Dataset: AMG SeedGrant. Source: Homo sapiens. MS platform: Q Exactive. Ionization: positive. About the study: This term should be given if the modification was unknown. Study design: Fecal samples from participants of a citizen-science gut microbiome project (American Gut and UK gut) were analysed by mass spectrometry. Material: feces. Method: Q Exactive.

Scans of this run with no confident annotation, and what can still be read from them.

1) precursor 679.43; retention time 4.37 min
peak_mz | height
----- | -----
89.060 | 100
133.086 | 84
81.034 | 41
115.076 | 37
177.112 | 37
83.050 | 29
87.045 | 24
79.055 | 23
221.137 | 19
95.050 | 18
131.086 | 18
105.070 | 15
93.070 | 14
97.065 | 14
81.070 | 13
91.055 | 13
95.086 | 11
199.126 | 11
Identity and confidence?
Small ions: 131.086 C10H11+, 115.076 C6H11O2+, 105.070 C8H9+, 97.065 C6H9O+, 95.086 C7H11+, 95.050 C6H7O+, 93.070 C7H9+, 91.055 C7H7+, 89.060 C4H9O2+, 87.045 C4H7O2+, 83.050 C5H7O+, 81.070 C6H9+, 81.034 C5H5O+, 79.055 C6H7+. No formula scored well. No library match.

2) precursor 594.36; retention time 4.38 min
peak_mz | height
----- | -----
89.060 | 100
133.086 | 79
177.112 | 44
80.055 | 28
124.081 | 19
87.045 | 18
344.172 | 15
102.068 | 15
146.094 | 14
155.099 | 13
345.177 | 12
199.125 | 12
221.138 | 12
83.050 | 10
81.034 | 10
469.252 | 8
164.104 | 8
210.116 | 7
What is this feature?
Small ions: 89.060 C4H9O2+, 87.045 C4H7O2+, 83.050 C5H7O+, 81.034 C5H5O+. No formula scored well. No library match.

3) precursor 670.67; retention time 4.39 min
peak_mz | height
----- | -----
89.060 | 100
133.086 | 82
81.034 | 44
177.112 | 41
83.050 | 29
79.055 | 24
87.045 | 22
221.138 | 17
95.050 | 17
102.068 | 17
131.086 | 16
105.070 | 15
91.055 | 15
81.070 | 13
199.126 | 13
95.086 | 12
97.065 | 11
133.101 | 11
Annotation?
Small ions: 131.086 C10H11+, 105.070 C8H9+, 97.065 C6H9O+, 95.086 C7H11+, 95.050 C6H7O+, 91.055 C7H7+, 89.060 C4H9O2+, 87.045 C4H7O2+, 83.050 C5H7O+, 81.070 C6H9+, 81.034 C5H5O+, 79.055 C6H7+. No formula scored well. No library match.

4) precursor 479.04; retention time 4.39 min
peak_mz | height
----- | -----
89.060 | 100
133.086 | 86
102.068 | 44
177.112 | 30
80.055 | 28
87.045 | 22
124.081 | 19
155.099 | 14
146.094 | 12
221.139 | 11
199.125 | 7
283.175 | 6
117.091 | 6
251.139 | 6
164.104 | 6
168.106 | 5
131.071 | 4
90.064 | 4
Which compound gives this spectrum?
Small ions: 117.091 C6H13O2+, 89.060 C4H9O2+, 87.045 C4H7O2+. No formula scored well. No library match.

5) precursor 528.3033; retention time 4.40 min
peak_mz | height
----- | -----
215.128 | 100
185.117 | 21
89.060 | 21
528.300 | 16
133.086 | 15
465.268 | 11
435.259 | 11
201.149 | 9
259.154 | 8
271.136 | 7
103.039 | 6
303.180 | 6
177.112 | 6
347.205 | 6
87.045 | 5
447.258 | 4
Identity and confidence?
Small ions: 103.039 C4H7O3+, 89.060 C4H9O2+, 87.045 C4H7O2+. No formula scored well. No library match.

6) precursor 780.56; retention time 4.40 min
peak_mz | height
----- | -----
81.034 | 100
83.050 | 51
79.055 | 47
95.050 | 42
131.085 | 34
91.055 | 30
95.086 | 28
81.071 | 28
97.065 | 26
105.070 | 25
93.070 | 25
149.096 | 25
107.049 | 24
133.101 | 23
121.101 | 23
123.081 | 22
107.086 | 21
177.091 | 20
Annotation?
Small ions: 131.085 C10H11+, 123.081 C8H11O+, 121.101 C9H13+, 107.086 C8H11+, 107.049 C7H7O+, 105.070 C8H9+, 97.065 C6H9O+, 95.086 C7H11+, 95.050 C6H7O+, 93.070 C7H9+, 91.055 C7H7+, 83.050 C5H7O+, 81.071 C6H9+, 81.034 C5H5O+, 79.055 C6H7+. No formula scored well. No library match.

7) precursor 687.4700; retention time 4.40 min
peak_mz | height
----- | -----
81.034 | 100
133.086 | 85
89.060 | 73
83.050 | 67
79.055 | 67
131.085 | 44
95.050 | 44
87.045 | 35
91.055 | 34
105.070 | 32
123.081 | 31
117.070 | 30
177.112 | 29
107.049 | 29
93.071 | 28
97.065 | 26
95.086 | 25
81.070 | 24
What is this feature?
Small ions: 131.085 C10H11+, 123.081 C8H11O+, 117.070 C9H9+, 107.049 C7H7O+, 105.070 C8H9+, 97.065 C6H9O+, 95.086 C7H11+, 95.050 C6H7O+, 93.071 C7H9+, 91.055 C7H7+, 89.060 C4H9O2+, 87.045 C4H7O2+, 83.050 C5H7O+, 81.070 C6H9+, 81.034 C5H5O+, 79.055 C6H7+. No formula scored well. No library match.

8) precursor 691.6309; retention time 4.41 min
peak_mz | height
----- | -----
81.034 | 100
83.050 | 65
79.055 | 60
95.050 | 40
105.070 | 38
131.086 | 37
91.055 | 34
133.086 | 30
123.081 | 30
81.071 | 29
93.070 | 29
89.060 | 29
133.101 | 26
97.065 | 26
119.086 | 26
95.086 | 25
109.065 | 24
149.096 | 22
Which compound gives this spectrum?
Small ions: 131.086 C10H11+, 123.081 C8H11O+, 119.086 C9H11+, 109.065 C7H9O+, 105.070 C8H9+, 97.065 C6H9O+, 95.086 C7H11+, 95.050 C6H7O+, 93.070 C7H9+, 91.055 C7H7+, 89.060 C4H9O2+, 83.050 C5H7O+, 81.071 C6H9+, 81.034 C5H5O+, 79.055 C6H7+. No formula scored well. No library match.

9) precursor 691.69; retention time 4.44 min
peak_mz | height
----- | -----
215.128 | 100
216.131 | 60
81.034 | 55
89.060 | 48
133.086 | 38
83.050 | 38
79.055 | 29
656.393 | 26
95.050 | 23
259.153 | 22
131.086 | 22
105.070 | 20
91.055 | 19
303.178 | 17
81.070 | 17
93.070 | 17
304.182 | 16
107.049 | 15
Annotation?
Small ions: 131.086 C10H11+, 105.070 C8H9+, 95.050 C6H7O+, 93.070 C7H9+, 91.055 C7H7+, 89.060 C4H9O2+, 83.050 C5H7O+, 81.070 C6H9+, 81.034 C5H5O+, 79.055 C6H7+. No formula scored well. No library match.

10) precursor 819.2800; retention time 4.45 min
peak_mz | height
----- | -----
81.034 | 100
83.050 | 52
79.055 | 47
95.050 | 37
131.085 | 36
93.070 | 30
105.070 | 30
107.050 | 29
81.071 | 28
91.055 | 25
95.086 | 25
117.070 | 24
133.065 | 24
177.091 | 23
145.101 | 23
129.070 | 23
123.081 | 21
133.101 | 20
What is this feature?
Small ions: 145.101 C11H13+, 131.085 C10H11+, 129.070 C10H9+, 117.070 C9H9+, 107.050 C7H7O+, 105.070 C8H9+, 95.086 C7H11+, 95.050 C6H7O+, 93.070 C7H9+, 91.055 C7H7+, 83.050 C5H7O+, 81.071 C6H9+, 81.034 C5H5O+, 79.055 C6H7+. No formula scored well. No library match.

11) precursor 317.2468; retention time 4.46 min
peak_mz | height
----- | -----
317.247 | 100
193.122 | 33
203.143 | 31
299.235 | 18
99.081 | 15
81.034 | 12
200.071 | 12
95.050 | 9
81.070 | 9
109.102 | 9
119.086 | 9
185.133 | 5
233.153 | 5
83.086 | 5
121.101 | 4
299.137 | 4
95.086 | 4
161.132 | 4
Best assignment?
Small ions: 161.132 C12H17+, 121.101 C9H13+, 119.086 C9H11+, 109.102 C8H13+, 99.081 C6H11O+, 95.086 C7H11+, 95.050 C6H7O+, 83.086 C6H11+, 81.070 C6H9+, 81.034 C5H5O+. No formula scored well. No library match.

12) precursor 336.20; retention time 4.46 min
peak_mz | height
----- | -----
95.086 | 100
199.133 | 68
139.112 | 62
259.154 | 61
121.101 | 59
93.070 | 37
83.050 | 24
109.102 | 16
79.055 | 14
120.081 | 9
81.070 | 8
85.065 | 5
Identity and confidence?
Small ions: 121.101 C9H13+, 120.081 C8H10N+, 109.102 C8H13+, 95.086 C7H11+, 93.070 C7H9+, 85.065 C5H9O+, 83.050 C5H7O+, 81.070 C6H9+, 79.055 C6H7+. No formula scored well. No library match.

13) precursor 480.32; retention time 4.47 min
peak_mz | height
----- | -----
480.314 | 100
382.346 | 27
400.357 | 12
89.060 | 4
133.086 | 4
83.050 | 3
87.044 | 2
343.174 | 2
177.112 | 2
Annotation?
Small ions: 89.060 C4H9O2+, 87.044 C4H7O2+, 83.050 C5H7O+. No formula scored well. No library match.

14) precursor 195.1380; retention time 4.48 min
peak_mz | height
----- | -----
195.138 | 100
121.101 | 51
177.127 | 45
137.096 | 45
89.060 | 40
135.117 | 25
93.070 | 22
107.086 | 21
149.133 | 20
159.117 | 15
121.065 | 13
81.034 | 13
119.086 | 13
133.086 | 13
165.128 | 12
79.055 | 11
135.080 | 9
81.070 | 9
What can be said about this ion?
Small ions: 149.133 C11H17+, 135.117 C10H15+, 121.101 C9H13+, 119.086 C9H11+, 107.086 C8H11+, 93.070 C7H9+, 89.060 C4H9O2+, 81.070 C6H9+, 81.034 C5H5O+, 79.055 C6H7+. No formula scored well. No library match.

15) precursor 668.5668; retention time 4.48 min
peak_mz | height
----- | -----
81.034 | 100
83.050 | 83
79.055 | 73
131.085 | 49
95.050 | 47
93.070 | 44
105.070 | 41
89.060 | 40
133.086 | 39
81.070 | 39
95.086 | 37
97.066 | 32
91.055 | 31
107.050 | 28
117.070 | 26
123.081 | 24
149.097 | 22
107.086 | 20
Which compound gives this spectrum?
Small ions: 149.097 C10H13O+, 131.085 C10H11+, 123.081 C8H11O+, 117.070 C9H9+, 107.086 C8H11+, 107.050 C7H7O+, 105.070 C8H9+, 97.066 C6H9O+, 95.086 C7H11+, 95.050 C6H7O+, 93.070 C7H9+, 91.055 C7H7+, 89.060 C4H9O2+, 83.050 C5H7O+, 81.070 C6H9+, 81.034 C5H5O+, 79.055 C6H7+. No formula scored well. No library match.

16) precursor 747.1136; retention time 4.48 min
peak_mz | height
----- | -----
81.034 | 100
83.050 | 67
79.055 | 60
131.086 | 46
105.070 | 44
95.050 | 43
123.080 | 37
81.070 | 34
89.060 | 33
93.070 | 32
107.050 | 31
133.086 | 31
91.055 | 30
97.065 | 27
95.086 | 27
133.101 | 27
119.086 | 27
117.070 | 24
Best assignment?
Small ions: 131.086 C10H11+, 119.086 C9H11+, 117.070 C9H9+, 107.050 C7H7O+, 105.070 C8H9+, 95.086 C7H11+, 95.050 C6H7O+, 93.070 C7H9+, 91.055 C7H7+, 89.060 C4H9O2+, 83.050 C5H7O+, 81.070 C6H9+, 81.034 C5H5O+, 79.055 C6H7+. No formula scored well. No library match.

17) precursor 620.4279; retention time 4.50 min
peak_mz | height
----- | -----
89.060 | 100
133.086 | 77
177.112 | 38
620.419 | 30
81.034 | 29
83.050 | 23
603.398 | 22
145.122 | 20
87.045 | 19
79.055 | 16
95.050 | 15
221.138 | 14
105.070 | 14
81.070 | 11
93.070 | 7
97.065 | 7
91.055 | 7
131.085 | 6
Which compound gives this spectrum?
Small ions: 131.085 C10H11+, 105.070 C8H9+, 97.065 C6H9O+, 95.050 C6H7O+, 93.070 C7H9+, 91.055 C7H7+, 89.060 C4H9O2+, 87.045 C4H7O2+, 83.050 C5H7O+, 81.070 C6H9+, 81.034 C5H5O+, 79.055 C6H7+. No formula scored well. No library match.

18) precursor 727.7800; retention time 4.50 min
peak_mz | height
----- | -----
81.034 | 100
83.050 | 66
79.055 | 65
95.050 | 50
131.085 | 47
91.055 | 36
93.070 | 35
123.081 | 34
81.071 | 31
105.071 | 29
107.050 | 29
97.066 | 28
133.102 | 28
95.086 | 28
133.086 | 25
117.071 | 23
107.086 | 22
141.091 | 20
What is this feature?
Small ions: 141.091 C8H13O2+, 131.085 C10H11+, 123.081 C8H11O+, 117.071 C9H9+, 107.086 C8H11+, 107.050 C7H7O+, 105.071 C8H9+, 97.066 C6H9O+, 95.086 C7H11+, 95.050 C6H7O+, 93.070 C7H9+, 91.055 C7H7+, 83.050 C5H7O+, 81.071 C6H9+, 81.034 C5H5O+, 79.055 C6H7+. No formula scored well. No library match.

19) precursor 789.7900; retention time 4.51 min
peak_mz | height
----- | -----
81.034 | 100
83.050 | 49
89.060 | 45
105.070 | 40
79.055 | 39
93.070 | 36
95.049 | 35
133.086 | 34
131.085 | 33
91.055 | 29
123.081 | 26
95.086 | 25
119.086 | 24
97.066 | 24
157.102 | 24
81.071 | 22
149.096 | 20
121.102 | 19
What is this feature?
Small ions: 157.102 C12H13+, 131.085 C10H11+, 123.081 C8H11O+, 121.102 C9H13+, 119.086 C9H11+, 105.070 C8H9+, 97.066 C6H9O+, 95.086 C7H11+, 95.049 C6H7O+, 93.070 C7H9+, 91.055 C7H7+, 89.060 C4H9O2+, 83.050 C5H7O+, 81.071 C6H9+, 81.034 C5H5O+, 79.055 C6H7+. No formula scored well. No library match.

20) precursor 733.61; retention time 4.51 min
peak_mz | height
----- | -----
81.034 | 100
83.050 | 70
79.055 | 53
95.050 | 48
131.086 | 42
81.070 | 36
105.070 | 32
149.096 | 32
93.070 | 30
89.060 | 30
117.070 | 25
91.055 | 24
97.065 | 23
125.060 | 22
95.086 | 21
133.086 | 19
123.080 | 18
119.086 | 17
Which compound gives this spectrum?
Small ions: 131.086 C10H11+, 119.086 C9H11+, 117.070 C9H9+, 105.070 C8H9+, 97.065 C6H9O+, 95.086 C7H11+, 95.050 C6H7O+, 93.070 C7H9+, 91.055 C7H7+, 89.060 C4H9O2+, 83.050 C5H7O+, 81.070 C6H9+, 81.034 C5H5O+, 79.055 C6H7+. No formula scored well. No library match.

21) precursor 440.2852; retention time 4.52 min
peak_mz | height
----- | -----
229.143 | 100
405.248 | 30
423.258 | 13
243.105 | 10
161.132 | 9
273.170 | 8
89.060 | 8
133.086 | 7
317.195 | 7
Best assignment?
Small ions: 161.132 C12H17+, 89.060 C4H9O2+. No formula scored well. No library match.

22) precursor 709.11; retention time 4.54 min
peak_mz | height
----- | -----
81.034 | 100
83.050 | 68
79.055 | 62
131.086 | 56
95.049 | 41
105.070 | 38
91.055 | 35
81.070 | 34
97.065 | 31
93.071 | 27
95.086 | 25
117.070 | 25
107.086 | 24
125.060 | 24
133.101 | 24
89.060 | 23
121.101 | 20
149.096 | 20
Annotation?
Small ions: 131.086 C10H11+, 125.060 C7H9O2+, 121.101 C9H13+, 117.070 C9H9+, 107.086 C8H11+, 105.070 C8H9+, 97.065 C6H9O+, 95.086 C7H11+, 93.071 C7H9+, 91.055 C7H7+, 89.060 C4H9O2+, 83.050 C5H7O+, 81.070 C6H9+, 81.034 C5H5O+, 79.055 C6H7+. No formula scored well. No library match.

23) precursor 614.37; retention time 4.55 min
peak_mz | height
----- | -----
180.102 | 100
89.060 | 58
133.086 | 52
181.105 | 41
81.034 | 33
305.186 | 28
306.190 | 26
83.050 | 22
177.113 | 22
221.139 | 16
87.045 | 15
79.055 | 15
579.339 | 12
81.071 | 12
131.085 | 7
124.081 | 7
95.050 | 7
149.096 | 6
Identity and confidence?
Small ions: 131.085 C10H11+, 95.050 C6H7O+, 89.060 C4H9O2+, 87.045 C4H7O2+, 83.050 C5H7O+, 81.071 C6H9+, 81.034 C5H5O+, 79.055 C6H7+. No formula scored well. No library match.

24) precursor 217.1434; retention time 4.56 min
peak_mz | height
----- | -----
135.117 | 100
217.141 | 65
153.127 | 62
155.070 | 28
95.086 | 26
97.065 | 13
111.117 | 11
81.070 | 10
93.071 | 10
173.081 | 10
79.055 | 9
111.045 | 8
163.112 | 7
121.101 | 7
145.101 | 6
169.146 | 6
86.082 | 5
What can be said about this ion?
Small ions: 111.117 C8H15+, 97.065 C6H9O+, 95.086 C7H11+, 81.070 C6H9+. No formula scored well. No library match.

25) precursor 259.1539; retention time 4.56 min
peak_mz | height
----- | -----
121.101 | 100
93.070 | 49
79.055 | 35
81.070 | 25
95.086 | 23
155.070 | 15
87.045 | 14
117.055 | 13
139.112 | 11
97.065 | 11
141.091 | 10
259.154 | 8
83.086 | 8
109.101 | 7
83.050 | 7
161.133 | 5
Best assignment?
Small ions: 141.091 C8H13O2+, 121.101 C9H13+, 117.055 C5H9O3+, 109.101 C8H13+, 97.065 C6H9O+, 95.086 C7H11+, 93.070 C7H9+, 87.045 C4H7O2+, 83.086 C6H11+, 83.050 C5H7O+, 81.070 C6H9+, 79.055 C6H7+. No formula scored well. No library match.
